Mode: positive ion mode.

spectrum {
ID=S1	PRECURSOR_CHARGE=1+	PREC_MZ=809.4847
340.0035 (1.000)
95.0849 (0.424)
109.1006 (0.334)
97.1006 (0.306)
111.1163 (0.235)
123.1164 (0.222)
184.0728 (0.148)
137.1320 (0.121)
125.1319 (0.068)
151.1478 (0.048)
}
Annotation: By mass alone: 137.1320 C10H17+, 125.1319 C9H17+, 123.1164 C9H15+, 111.1163 C8H15+, 109.1006 C8H13+, 97.1006 C7H13+, 95.0849 C7H11+. RT = 67.4 min

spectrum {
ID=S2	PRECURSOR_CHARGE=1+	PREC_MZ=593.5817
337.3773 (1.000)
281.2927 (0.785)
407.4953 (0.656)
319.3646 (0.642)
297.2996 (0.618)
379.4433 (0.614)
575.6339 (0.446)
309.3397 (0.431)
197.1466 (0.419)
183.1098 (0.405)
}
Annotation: Ion formula probably C39H77O3+. This scan alone may not settle the call. Some main peaks are unassigned, so the spectrum may be mixed. RT = 66.9 min

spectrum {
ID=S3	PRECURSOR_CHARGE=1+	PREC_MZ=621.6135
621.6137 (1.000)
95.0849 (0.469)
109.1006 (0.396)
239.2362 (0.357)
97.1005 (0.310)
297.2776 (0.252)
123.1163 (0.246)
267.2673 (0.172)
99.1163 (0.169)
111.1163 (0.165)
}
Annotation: Candidate ion formulas, none certain: C41H81O3+, score 0.85. If right, neutral C41H80O3, [M+H]+. Under C41H81O3+: peaks explained: 297.2776 C19H37O2+, 267.2673 C18H35O+, 239.2362 C16H31O+, 123.1163 C9H15+, 111.1163 C8H15+, 109.1006 C8H13+, 99.1163 C7H15+, 97.1005 C7H13+, 95.0849 C7H11+. RT = 68.2 min

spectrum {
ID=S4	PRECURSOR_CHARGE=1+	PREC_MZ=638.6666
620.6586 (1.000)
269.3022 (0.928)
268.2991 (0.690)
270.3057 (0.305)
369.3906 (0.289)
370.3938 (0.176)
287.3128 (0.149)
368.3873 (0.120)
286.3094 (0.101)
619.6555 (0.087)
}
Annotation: Ion formula probably C42H86NO2+. The selected precursor is its M+2 isotope peak. RT = 67.1 min

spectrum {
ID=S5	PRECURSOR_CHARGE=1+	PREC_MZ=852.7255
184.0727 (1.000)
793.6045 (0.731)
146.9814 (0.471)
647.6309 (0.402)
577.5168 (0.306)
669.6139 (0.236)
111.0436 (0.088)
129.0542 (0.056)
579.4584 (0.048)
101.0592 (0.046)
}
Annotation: By mass alone: 129.0542 C6H9O3+, 111.0436 C6H7O2+. RT = 67.1 min

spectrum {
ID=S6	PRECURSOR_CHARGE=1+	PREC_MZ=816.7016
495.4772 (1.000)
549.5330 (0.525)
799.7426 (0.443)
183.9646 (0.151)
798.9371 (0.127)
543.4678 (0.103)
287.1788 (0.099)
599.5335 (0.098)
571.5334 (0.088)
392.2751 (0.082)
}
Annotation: Ion formula probably C51H94NO6+. RT = 68.8 min

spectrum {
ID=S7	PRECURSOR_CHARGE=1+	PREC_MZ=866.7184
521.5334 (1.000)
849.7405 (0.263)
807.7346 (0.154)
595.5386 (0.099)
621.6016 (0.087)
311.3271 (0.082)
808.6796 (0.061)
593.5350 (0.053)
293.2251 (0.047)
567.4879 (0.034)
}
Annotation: Ion formula probably C55H96NO6+. This scan alone may not settle the call. RT = 68.5 min

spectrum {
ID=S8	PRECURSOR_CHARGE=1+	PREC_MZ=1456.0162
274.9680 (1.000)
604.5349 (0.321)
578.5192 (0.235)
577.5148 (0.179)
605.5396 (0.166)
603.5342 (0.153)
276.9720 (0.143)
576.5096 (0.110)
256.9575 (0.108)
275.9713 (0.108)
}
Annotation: Ion formula probably C81H149O17P2+. This ion alone may not settle the call. RT = 67.3 min

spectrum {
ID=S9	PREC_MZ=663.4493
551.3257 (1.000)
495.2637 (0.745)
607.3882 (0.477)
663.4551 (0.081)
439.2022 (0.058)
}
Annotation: Likely Tris(2,4-di-tert-butylphenyl)phosphate, CC(C)(C)c1ccc(OP(=O)(Oc2ccc(C(C)(C)C)cc2C(C)(C)C)Oc2ccc(C(C)(C)C)cc2C(C)(C)C)c(C(C)(C)C)c1 or a close isomer (C42H63O4P, [M+H]+). Class: Organic phosphoric acids and derivatives. Estimated probability 0.75. RT = 68.6 min.
Chance of each structure for C42H63O4P [M+H]+: Tris(2,4-di-tert-butylphenyl)phosphate, CC(C)(C)c1ccc(OP(=O)(Oc2ccc(C(C)(C)C)cc2C(C)(C)C)Oc2ccc(C(C)(C)C)cc2C(C)(C)C)c(C(C)(C)C)c1: 0.40; tris(3,5-ditert-butylphenyl) phosphate, CC(C)(C)c1cc(OP(=O)(Oc2cc(C(C)(C)C)cc(C(C)(C)C)c2)Oc2cc(C(C)(C)C)cc(C(C)(C)C)c2)cc(C(C)(C)C)c1: 0.04; other: 0.56
Peak formulas, by exact mass: m/z 663.4551 C42H64O4P+ precursor; m/z 607.3882 C38H56O4P+ loss of C4H8; m/z 551.3257 C34H48O4P+ loss of C8H16; m/z 495.2637 C30H40O4P+ loss of C12H24; m/z 439.2022 C26H32O4P+

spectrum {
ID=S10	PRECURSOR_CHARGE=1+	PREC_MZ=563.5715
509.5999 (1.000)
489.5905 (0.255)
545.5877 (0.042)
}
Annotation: Reads as inorganic or metal-containing ion. This scan alone may not settle the call. Estimated probability 0.78. RT = 69.0 min

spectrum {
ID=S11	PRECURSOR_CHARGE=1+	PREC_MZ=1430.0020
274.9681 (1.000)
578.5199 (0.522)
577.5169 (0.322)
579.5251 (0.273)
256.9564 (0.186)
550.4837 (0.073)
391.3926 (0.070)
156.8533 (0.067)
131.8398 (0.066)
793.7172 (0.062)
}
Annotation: Ion formula probably C79H147O17P2+. This ion alone may not settle the call. RT = 67.2 min

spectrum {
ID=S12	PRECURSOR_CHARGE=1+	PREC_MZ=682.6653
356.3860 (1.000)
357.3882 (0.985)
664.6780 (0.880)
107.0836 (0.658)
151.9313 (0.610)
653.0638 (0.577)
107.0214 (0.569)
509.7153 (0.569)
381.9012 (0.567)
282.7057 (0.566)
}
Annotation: Ion formula probably C43H88NO4+. RT = 68.2 min

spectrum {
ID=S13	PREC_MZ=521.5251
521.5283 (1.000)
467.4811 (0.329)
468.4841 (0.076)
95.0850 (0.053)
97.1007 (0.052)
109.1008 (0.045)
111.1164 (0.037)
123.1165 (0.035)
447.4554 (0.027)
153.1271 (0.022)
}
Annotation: Reads as inorganic or metal-containing ion. This scan alone may not settle the call. Estimated probability 0.78. RT = 66.7 min

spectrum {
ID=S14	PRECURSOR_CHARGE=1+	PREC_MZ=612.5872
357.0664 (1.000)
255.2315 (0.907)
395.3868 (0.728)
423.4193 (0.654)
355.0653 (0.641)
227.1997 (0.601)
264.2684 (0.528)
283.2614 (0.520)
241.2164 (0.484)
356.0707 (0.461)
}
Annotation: Ion formula probably C38H78NO4+. This scan alone may not settle the call. Estimated probability 0.75. RT = 67.9 min.
Peak formulas, by exact mass: m/z 423.4193 C28H55O2+ loss of C10H23NO2; m/z 395.3868 C26H51O2+; m/z 283.2614 C18H35O2+; m/z 264.2684 C18H34N+; m/z 255.2315 C16H31O2+; m/z 241.2164 C15H29O2+; m/z 227.1997 C14H27O2+

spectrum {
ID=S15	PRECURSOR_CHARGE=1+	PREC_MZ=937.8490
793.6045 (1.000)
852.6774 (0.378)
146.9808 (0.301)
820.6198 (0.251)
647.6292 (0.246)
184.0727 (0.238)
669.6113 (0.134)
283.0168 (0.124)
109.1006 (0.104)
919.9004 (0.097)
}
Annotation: By mass alone: 109.1006 C8H13+. RT = 68.8 min

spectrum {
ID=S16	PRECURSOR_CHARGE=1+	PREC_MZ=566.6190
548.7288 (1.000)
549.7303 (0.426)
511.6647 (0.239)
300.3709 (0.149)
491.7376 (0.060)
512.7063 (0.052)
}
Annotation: Reads as inorganic or metal-containing ion. Estimated probability 0.80. RT = 68.9 min

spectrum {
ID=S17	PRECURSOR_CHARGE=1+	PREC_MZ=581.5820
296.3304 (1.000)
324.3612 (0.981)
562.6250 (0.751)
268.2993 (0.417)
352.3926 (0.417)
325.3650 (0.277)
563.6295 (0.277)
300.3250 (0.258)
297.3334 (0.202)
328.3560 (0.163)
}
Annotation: Ion formula probably C38H77O3+. This ion alone may not settle the call. RT = 69.0 min

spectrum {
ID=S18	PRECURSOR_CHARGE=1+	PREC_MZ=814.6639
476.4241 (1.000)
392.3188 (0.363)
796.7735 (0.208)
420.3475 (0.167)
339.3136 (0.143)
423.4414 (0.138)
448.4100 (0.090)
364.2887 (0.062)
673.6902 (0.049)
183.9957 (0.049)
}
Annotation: Composition C47H93NO7P+; not identified further. This scan alone may not settle the call. RT = 67.2 min

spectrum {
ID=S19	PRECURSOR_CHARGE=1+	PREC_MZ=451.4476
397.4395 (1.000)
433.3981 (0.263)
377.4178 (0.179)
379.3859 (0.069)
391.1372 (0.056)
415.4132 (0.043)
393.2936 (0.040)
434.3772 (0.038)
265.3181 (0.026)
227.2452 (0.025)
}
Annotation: Ion formula probably C30H59O2+. Estimated probability 0.84. RT = 68.9 min.
Chance of each structure for C30H58O2 [M+H]+: Cetyl myristoleate, CCCCC=CCCCCCCCC(=O)OCCCCCCCCCCCCCCCC: 0.10; Lauryl oleate, CCCCCCCCC=CCCCCCCCC(=O)OCCCCCCCCCCCC: 0.05; octyl (Z)-docos-13-enoate, CCCCCCCCC=CCCCCCCCCCCCC(=O)OCCCCCCCC: 0.05; 6-methylheptyl (Z)-docos-13-enoate, CCCCCCCCC=CCCCCCCCCCCCC(=O)OCCCCCC(C)C: 0.03; other: 0.77
Peak formulas, by exact mass: m/z 397.4395 C27H57O+ loss of C3H2O

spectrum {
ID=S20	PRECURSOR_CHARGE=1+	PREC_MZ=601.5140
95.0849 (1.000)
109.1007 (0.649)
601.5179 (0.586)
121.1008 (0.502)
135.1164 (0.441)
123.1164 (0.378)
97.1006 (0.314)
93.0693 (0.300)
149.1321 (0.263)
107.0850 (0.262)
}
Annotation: C39H69O4+; most likely C39H70O5 as [M+H-H2O]+. No structure assigned. Estimated probability 0.84. RT = 66.2 min.
Peak formulas, by exact mass: m/z 601.5179 C39H69O4+ precursor; m/z 149.1321 C11H17+; m/z 135.1164 C10H15+; m/z 123.1164 C9H15+; m/z 121.1008 C9H13+; m/z 109.1007 C8H13+; m/z 107.0850 C8H11+; m/z 97.1006 C7H13+; m/z 95.0849 C7H11+; m/z 93.0693 C7H9+

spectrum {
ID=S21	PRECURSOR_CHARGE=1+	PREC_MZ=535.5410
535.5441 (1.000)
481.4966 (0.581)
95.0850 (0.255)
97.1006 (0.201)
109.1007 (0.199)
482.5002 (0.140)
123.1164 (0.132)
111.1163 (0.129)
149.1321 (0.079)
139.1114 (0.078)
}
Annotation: Reads as inorganic or metal-containing ion. This scan alone may not settle the call. Estimated probability 0.78. RT = 67.5 min

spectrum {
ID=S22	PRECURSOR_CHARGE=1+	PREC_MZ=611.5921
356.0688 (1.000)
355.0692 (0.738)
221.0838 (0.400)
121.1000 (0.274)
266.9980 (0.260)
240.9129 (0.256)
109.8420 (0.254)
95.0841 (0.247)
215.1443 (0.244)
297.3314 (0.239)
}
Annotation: Composition C39H79O4+; not identified further. This scan alone may not settle the call. RT = 66.9 min

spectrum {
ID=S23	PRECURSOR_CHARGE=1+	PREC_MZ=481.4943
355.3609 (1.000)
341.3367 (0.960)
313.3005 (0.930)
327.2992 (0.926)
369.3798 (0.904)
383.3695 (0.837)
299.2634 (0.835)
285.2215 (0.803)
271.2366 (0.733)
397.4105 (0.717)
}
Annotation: Ion formula probably C32H65O2+. This scan alone may not settle the call. Some main peaks are unassigned, so the spectrum may be mixed. RT = 67.5 min

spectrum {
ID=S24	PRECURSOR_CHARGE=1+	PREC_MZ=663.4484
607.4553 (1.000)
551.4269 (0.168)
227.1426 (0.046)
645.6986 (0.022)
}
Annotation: Composition C42H64O4P+; not identified further. This scan alone may not settle the call. Some main peaks are unassigned, so the spectrum may be mixed. RT = 66.7 min

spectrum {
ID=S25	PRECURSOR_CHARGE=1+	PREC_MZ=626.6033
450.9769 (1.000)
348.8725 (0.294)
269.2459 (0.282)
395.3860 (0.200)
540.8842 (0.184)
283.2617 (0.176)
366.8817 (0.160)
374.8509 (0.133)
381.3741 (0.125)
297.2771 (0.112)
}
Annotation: Ion formula probably C39H80NO4+. RT = 68.5 min

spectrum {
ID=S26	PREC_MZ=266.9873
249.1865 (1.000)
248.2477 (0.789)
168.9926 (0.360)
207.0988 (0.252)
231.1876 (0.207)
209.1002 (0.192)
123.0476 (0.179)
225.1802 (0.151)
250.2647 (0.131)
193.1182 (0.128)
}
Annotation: Reads as inorganic or metal-containing ion. This scan alone may not settle the call. Estimated probability 0.78. RT = 68.1 min

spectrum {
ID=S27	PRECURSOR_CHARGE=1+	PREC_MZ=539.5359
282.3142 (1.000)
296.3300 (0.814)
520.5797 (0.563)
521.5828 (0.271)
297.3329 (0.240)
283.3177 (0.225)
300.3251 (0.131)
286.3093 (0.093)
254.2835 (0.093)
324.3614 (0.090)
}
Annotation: Composition C35H71O3+; not identified further. This scan alone may not settle the call. RT = 66.8 min

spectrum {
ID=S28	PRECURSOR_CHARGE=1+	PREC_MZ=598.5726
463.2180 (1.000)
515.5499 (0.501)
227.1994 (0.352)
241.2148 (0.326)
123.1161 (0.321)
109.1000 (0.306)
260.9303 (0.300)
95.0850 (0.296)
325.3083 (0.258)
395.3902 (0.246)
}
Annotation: Ion formula probably C37H76NO4+. RT = 67.3 min

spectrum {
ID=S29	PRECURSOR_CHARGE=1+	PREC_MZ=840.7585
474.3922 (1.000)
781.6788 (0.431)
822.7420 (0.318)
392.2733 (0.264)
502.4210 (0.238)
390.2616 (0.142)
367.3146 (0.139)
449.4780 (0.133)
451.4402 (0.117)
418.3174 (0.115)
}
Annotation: Ion formula probably C51H102NO7+. RT = 66.7 min

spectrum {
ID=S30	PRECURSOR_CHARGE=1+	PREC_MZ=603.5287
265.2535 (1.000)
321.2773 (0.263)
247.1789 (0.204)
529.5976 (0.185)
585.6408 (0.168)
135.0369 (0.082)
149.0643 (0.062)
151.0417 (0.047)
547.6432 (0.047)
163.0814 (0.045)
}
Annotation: Ion formula probably C39H71O4+. RT = 67.5 min

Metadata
Species: Homo sapiens
Acquired on: LTQ Orbitrap Velos
Method: lipidomics, positive mode
Treatment: icMERS-CoV infection
Material: Calu-3 2B4 cells
Time: 24 hours
Data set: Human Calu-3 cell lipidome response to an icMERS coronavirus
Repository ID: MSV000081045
